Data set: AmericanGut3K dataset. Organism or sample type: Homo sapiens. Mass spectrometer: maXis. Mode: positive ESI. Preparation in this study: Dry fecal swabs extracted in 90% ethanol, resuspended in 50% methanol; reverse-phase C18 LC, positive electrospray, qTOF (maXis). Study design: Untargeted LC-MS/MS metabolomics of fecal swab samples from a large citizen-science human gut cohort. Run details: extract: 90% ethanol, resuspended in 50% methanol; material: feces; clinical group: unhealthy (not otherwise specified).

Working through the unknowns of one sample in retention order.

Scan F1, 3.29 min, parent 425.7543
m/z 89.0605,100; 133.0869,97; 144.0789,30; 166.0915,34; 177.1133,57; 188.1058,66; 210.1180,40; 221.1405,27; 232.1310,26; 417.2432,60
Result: By mass alone: 89.0605 C4H9O2+. Often a marker: 89.0605 (polyethylene glycol unit); isomers are possible.

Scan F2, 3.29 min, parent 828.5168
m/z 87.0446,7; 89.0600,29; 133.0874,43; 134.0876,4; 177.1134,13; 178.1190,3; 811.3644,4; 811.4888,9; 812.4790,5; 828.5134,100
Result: By mass alone: 89.0600 C4H9O2+, 87.0446 C4H7O2+. Often a marker: 89.0600 (polyethylene glycol unit); isomers are possible.

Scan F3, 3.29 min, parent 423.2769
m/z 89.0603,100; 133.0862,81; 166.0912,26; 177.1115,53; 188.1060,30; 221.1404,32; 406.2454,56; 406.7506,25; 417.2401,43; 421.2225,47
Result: By mass alone: 89.0603 C4H9O2+. Often a marker: 89.0603 (polyethylene glycol unit); isomers are possible.

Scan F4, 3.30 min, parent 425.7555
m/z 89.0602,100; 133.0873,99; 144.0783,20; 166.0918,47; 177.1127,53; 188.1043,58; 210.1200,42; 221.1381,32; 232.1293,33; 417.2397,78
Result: By mass alone: 89.0602 C4H9O2+. Often a marker: 89.0602 (polyethylene glycol unit); isomers are possible.

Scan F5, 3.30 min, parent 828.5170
m/z 89.0609,23 (C4H9O2+); 133.0859,35; 134.0924,7; 141.0367,3; 157.0877,5 (C8H13O3+); 177.1154,19 (C11H15NO+•); 353.2130,4 (C23H29O3+); 675.1949,3; 812.4881,5 (C35H74NO19+ loss of CH4); 828.5167,100 (C36H78NO19+ precursor)
Result: Tentative composition C36H78NO19+.

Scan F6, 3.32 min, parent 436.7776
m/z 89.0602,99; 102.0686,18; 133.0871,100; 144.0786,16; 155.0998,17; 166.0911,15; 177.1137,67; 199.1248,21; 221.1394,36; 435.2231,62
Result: By mass alone: 89.0602 C4H9O2+. Often a marker: 89.0602 (polyethylene glycol unit); isomers are possible.

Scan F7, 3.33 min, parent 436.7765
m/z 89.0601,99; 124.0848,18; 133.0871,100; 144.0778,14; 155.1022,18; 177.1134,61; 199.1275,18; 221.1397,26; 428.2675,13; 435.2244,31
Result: By mass alone: 89.0601 C4H9O2+. Often a marker: 89.0601 (polyethylene glycol unit); isomers are possible.

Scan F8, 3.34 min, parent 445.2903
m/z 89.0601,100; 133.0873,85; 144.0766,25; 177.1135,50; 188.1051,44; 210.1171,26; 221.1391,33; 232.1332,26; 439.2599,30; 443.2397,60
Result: By mass alone: 144.0766 C5H10N3O2+, 89.0601 C4H9O2+. Often a marker: 89.0601 (polyethylene glycol unit); isomers are possible.

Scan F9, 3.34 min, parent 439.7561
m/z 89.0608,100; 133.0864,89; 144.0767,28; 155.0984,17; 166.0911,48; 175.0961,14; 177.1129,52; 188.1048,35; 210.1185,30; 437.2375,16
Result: By mass alone: 144.0767 C5H10N3O2+, 89.0608 C4H9O2+. Often a marker: 89.0608 (polyethylene glycol unit); isomers are possible.

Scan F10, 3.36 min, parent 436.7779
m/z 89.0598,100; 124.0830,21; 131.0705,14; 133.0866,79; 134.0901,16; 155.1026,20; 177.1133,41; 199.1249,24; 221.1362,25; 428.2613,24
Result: By mass alone: 89.0598 C4H9O2+. Often a marker: 89.0598 (polyethylene glycol unit); isomers are possible.

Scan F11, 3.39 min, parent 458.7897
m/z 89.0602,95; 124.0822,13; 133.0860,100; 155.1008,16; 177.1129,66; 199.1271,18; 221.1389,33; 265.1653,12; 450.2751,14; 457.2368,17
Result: By mass alone: 89.0602 C4H9O2+. Often a marker: 89.0602 (polyethylene glycol unit); isomers are possible.

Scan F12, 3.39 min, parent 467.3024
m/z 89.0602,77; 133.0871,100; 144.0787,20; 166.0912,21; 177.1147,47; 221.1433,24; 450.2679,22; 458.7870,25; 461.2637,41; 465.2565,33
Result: Tentative composition C26H43O7+. A better scan would help confirm this. Much of the strong signal is not assigned to this ion.

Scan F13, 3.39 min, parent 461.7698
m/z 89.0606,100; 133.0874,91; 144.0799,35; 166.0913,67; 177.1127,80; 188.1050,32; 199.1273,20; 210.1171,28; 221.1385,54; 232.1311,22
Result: By mass alone: 89.0606 C4H9O2+. Often a marker: 89.0606 (polyethylene glycol unit); isomers are possible.

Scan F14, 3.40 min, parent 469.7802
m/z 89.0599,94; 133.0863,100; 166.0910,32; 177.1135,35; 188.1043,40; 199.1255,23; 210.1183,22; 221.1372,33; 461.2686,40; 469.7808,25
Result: By mass alone: 89.0599 C4H9O2+. Often a marker: 89.0599 (polyethylene glycol unit); isomers are possible.

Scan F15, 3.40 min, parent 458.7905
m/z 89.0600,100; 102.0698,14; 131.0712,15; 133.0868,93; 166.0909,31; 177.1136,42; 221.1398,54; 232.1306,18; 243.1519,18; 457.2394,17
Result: By mass alone: 89.0600 C4H9O2+. Often a marker: 89.0600 (polyethylene glycol unit); isomers are possible.

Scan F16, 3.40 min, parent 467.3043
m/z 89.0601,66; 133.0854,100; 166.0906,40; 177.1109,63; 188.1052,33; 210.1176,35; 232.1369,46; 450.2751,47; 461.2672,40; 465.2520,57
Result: By mass alone: 89.0601 C4H9O2+. Often a marker: 89.0601 (polyethylene glycol unit); isomers are possible.

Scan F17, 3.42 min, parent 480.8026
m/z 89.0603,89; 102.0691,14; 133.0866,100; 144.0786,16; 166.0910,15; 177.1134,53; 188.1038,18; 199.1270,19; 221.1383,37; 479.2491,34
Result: By mass alone: 89.0603 C4H9O2+. Often a marker: 89.0603 (polyethylene glycol unit); isomers are possible.

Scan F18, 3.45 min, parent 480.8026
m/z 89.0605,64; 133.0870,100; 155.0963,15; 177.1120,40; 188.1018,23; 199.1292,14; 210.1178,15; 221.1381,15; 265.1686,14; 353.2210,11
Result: By mass alone: 89.0605 C4H9O2+. Often a marker: 89.0605 (polyethylene glycol unit); isomers are possible.

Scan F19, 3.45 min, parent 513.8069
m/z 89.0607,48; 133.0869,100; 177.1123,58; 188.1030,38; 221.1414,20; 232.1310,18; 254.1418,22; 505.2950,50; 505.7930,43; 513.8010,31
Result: By mass alone: 89.0607 C4H9O2+. Often a marker: 89.0607 (polyethylene glycol unit); isomers are possible.

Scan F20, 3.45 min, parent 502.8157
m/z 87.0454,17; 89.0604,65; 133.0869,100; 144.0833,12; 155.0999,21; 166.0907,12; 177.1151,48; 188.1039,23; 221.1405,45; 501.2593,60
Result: By mass alone: 89.0604 C4H9O2+, 87.0454 C4H7O2+. Often a marker: 89.0604 (polyethylene glycol unit); isomers are possible.

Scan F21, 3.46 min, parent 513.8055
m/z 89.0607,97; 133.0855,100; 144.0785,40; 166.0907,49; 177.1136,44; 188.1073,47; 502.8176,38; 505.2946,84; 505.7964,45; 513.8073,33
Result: By mass alone: 89.0607 C4H9O2+. Often a marker: 89.0607 (polyethylene glycol unit); isomers are possible.

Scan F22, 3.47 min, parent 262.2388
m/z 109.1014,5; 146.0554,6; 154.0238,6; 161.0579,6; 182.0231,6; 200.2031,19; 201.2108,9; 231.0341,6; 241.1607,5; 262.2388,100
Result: The ion is C14H32NO3+. A better scan would help confirm this.

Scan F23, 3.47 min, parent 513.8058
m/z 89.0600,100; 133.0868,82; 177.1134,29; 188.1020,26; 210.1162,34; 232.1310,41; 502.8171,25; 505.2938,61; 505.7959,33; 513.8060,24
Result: By mass alone: 89.0600 C4H9O2+. Often a marker: 89.0600 (polyethylene glycol unit); isomers are possible.

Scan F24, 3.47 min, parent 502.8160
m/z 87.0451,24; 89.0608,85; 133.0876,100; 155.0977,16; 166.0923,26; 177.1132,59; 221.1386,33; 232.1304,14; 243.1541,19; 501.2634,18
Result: By mass alone: 89.0608 C4H9O2+, 87.0451 C4H7O2+. Often a marker: 89.0608 (polyethylene glycol unit); isomers are possible.

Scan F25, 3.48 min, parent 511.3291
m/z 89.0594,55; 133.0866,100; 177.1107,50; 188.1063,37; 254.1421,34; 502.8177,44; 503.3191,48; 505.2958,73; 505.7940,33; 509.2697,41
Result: Tentative composition C28H47O8+. A better scan would help confirm this. Much of the strong signal is not assigned to this ion.

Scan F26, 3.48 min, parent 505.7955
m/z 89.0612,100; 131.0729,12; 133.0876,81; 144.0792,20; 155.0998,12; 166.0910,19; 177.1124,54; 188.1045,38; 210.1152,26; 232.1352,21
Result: By mass alone: 89.0612 C4H9O2+. Often a marker: 89.0612 (polyethylene glycol unit); isomers are possible.

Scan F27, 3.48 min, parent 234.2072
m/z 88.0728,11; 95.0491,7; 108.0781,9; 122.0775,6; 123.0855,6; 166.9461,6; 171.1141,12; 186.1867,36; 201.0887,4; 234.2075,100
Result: The ion is C12H28NO3+. A better scan would help confirm this.

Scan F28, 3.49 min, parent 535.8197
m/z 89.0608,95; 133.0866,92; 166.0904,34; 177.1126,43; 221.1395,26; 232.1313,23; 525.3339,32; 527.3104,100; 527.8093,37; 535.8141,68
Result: By mass alone: 89.0608 C4H9O2+. Often a marker: 89.0608 (polyethylene glycol unit); isomers are possible.

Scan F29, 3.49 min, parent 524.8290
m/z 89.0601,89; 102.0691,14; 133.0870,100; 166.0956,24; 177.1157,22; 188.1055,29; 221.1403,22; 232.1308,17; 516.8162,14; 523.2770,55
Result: By mass alone: 89.0601 C4H9O2+. Often a marker: 89.0601 (polyethylene glycol unit); isomers are possible.

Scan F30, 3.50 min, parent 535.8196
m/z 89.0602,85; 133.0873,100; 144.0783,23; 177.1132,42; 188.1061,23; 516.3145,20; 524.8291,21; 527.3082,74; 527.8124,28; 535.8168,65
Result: By mass alone: 89.0602 C4H9O2+. Often a marker: 89.0602 (polyethylene glycol unit); isomers are possible.

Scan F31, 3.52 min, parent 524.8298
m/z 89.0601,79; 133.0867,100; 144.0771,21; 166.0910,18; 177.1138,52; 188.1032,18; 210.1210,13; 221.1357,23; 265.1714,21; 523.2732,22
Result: By mass alone: 144.0771 C5H10N3O2+, 89.0601 C4H9O2+. Often a marker: 89.0601 (polyethylene glycol unit); isomers are possible.

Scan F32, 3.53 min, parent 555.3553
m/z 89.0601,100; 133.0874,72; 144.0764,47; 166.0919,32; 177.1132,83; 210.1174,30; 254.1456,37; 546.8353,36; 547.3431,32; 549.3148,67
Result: Tentative composition C30H51O9+. A better scan would help confirm this. Much of the strong signal is not assigned to this ion.

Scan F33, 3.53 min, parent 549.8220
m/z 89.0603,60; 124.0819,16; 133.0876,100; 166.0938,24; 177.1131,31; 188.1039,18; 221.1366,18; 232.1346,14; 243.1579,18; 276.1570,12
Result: By mass alone: 89.0603 C4H9O2+. Often a marker: 89.0603 (polyethylene glycol unit); isomers are possible.

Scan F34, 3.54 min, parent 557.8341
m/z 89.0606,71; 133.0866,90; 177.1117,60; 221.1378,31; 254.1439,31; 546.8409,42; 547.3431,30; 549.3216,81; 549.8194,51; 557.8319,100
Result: By mass alone: 89.0606 C4H9O2+. Often a marker: 89.0606 (polyethylene glycol unit); isomers are possible.
